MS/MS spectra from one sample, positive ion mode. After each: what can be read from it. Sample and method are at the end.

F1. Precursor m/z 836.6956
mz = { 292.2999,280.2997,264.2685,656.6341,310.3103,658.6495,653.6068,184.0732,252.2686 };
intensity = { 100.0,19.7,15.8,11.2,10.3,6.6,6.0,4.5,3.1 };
label = ["C20H38N+","C19H38N+","C18H34N+","C44H82NO2+","C20H40NO+","C44H84NO2+","C41H81O5+","",""]
Assignment: Tentatively the lipid HexCer 44:3;O2 (C50H93NO8, [M+H]+). Confidence 0.65. Retention time: 3754 s.

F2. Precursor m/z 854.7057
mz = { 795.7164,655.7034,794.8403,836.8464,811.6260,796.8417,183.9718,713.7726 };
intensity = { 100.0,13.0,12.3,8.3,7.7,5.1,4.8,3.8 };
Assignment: Ion formula probably C50H96NO9+. Another ion of the same compound would help confirm this. Retention time: 3755 s.

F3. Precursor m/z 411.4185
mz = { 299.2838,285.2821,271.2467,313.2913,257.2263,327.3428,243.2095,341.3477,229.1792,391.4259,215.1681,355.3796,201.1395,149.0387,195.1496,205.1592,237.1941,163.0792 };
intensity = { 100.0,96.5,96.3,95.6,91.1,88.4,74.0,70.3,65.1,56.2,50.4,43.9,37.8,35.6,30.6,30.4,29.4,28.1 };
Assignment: Ion formula probably C27H55O2+. This scan alone may not settle the call. Some main peaks are unassigned, so the spectrum may be mixed. Retention time: 3757 s.

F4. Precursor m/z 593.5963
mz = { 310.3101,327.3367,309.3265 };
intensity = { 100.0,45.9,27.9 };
label = ["C20H40NO+","C20H43N2O+","C20H41N2+"]
Assignment: Likely CCCCCCCCCCCCCCCCCC(=O)NCCNC(=O)CCCCCCCCCCCCCCCCC or a close isomer (C38H76N2O2, [M+H]+). Class: Fatty Acyls. Confidence 0.75. Retention time: 3758 s.
Ranked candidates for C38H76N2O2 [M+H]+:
- CCCCCCCCCCCCCCCCCC(=O)NCCNC(=O)CCCCCCCCCCCCCCCCC: 0.75
- something else: 0.25

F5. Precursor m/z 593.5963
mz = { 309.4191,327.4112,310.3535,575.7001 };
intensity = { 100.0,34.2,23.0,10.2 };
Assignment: Composition C38H77N2O2+; not identified further. This scan alone may not settle the call. Some main peaks are unassigned, so the spectrum may be mixed. Retention time: 3759 s.

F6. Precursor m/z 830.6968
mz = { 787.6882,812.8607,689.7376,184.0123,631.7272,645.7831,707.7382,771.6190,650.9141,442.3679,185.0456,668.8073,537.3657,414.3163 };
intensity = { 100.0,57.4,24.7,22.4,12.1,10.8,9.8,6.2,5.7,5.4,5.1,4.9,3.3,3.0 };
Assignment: Composition C48H97NO7P+; not identified further. This scan alone may not settle the call. Retention time: 3761 s.

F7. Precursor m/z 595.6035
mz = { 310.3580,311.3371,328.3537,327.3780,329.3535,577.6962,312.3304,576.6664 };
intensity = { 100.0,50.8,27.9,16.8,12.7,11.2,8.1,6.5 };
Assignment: Ion formula probably C38H77N2O2+. The selected precursor is its M+2 isotope peak. Confidence 0.56. Retention time: 3763 s.

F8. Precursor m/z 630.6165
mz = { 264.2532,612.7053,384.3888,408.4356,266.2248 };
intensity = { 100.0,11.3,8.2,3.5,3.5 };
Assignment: Composition C42H80NO2+; not identified further. This scan alone may not settle the call. Some main peaks are unassigned, so the spectrum may be mixed. Retention time: 3767 s.

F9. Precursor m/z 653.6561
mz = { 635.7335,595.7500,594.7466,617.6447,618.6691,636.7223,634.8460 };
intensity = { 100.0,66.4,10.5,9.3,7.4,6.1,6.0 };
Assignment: Likely inorganic or metal-containing ion. Confidence 0.65. Retention time: 3770 s.

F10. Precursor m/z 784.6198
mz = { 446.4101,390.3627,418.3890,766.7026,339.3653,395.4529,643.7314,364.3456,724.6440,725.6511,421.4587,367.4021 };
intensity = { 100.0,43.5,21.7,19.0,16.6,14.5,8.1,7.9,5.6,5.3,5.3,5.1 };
label = ["","","C24H52NO4+","","","","","","","","",""]
Assignment: Lipid PE O-40:3 (C45H86NO7P, [M+H]+); chains and positions are not fixed. This scan alone may not settle the call. Confidence 0.92. Retention time: 3781 s.

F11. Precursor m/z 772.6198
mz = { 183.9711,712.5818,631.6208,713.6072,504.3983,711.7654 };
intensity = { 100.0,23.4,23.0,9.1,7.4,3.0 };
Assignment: Ion formula probably C44H87NO7P+. This scan alone may not settle the call. Some main peaks are unassigned, so the spectrum may be mixed. Retention time: 3782 s.

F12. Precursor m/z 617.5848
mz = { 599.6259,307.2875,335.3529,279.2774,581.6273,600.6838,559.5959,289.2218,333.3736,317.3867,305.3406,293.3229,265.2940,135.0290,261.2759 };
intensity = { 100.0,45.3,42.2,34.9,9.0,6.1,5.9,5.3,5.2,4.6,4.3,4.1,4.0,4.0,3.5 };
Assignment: Ion formula probably C41H77O3+. This scan alone may not settle the call. Some main peaks are unassigned, so the spectrum may be mixed. Retention time: 3784 s.

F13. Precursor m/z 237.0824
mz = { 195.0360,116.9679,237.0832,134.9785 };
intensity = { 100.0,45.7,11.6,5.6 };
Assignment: Probably not a sample metabolite as such: calcium adduct ion, CaC8H21O3S+. Confidence 0.93. Retention time: 3784 s.

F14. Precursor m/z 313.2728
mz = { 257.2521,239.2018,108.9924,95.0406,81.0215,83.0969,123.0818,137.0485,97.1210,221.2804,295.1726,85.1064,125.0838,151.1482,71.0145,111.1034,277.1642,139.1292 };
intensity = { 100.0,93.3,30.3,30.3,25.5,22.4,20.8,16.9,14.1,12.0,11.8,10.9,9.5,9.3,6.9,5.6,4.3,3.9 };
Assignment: Ion formula probably C19H37O3+. This scan alone may not settle the call. Some main peaks are unassigned, so the spectrum may be mixed. Retention time: 3788 s.

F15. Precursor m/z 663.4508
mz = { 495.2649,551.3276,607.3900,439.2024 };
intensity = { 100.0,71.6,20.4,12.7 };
label = ["C30H40O4P+","C34H48O4P+","C38H56O4P+ loss of C4H8","C26H32O4P+"]
Assignment: Likely Tris(2,4-di-tert-butylphenyl)phosphate, CC(C)(C)c1ccc(OP(=O)(Oc2ccc(C(C)(C)C)cc2C(C)(C)C)Oc2ccc(C(C)(C)C)cc2C(C)(C)C)c(C(C)(C)C)c1 or a close isomer (C42H63O4P, [M+H]+). Class: Organic phosphoric acids and derivatives. Confidence 0.75. Retention time: 3791 s.
Ranked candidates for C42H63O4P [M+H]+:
- Tris(2,4-di-tert-butylphenyl)phosphate, CC(C)(C)c1ccc(OP(=O)(Oc2ccc(C(C)(C)C)cc2C(C)(C)C)Oc2ccc(C(C)(C)C)cc2C(C)(C)C)c(C(C)(C)C)c1: 0.40
- tris(3,5-ditert-butylphenyl) phosphate, CC(C)(C)c1cc(OP(=O)(Oc2cc(C(C)(C)C)cc(C(C)(C)C)c2)Oc2cc(C(C)(C)C)cc(C(C)(C)C)c2)cc(C(C)(C)C)c1: 0.04
- something else: 0.56

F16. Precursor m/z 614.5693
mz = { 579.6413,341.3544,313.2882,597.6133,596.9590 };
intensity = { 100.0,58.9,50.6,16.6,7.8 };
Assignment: Composition C37H76NO5+; not identified further. This scan alone may not settle the call. Some main peaks are unassigned, so the spectrum may be mixed. Retention time: 3793 s.

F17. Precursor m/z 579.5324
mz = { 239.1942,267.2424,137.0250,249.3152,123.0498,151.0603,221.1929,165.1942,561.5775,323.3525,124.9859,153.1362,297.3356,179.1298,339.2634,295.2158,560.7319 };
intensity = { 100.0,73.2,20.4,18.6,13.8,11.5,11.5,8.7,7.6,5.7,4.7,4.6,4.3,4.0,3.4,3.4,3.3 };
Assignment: Ion formula probably C37H71O4+. This scan alone may not settle the call. Retention time: 3794 s.

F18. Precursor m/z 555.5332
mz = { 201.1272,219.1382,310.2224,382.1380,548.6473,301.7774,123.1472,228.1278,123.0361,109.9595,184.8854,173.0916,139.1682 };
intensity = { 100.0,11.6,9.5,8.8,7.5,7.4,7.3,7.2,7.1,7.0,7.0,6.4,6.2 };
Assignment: Ion formula probably C35H71O4+. This scan alone may not settle the call. Retention time: 3794 s.

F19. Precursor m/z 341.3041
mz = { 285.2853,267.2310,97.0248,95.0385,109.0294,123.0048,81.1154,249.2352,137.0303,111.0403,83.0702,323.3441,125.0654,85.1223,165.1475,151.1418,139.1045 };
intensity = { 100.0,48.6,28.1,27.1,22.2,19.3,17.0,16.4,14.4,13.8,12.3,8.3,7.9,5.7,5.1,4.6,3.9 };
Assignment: Ion formula probably C21H41O3+. Some main peaks are unassigned, so the spectrum may be mixed. Retention time: 3799 s.

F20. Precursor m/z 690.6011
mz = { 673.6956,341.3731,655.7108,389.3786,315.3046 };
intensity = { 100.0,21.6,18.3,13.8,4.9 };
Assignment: Likely inorganic or metal-containing ion. Confidence 0.80. Retention time: 3800 s.

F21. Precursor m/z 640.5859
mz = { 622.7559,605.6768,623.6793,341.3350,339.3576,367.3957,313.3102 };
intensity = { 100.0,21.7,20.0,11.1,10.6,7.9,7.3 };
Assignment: Ion formula probably C39H78NO5+. This scan alone may not settle the call. Some main peaks are unassigned, so the spectrum may be mixed. Retention time: 3801 s.

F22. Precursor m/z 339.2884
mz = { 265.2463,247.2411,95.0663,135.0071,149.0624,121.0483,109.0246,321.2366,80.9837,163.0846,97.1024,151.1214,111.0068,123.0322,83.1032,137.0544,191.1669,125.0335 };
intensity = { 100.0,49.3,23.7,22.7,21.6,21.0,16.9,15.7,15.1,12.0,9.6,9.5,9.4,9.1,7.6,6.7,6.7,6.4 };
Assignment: C21H39O3+; most likely C21H38O3 as [M+H]+. No structure assigned. Some main peaks are unassigned, so the spectrum may be mixed. Retention time: 3803 s.

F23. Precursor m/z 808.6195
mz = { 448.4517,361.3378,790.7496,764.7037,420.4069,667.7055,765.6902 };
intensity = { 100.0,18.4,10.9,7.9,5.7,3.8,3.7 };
label = ["C30H58NO+","","","","","",""]
Assignment: Composition C47H87NO7P+; not identified further. Class: Glycerophospholipids. This scan alone may not settle the call. Confidence 0.97. Retention time: 3809 s.

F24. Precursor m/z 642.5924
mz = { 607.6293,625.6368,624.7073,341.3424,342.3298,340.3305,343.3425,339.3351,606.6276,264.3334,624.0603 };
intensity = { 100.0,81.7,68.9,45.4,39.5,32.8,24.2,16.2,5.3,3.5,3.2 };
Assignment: Ion formula probably C39H78NO5+. The selected precursor is its M+2 isotope peak. Retention time: 3812 s.

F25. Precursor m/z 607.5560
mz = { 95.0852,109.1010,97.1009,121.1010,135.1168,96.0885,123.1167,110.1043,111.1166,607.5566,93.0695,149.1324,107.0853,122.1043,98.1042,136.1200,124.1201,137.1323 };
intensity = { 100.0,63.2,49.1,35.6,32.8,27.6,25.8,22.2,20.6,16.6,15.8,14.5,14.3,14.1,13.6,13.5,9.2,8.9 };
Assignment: Ion formula probably C39H73O4+. Retention time: 3813 s.

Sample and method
Sample origin: Homo sapiens
MS platform: LTQ Orbitrap Velos
Method: lipidomics, positive mode
Treatment: MERS-CoV delta35 mutant infection
Material: Calu-3 2B4 cells
Time: 3 hours
Dataset: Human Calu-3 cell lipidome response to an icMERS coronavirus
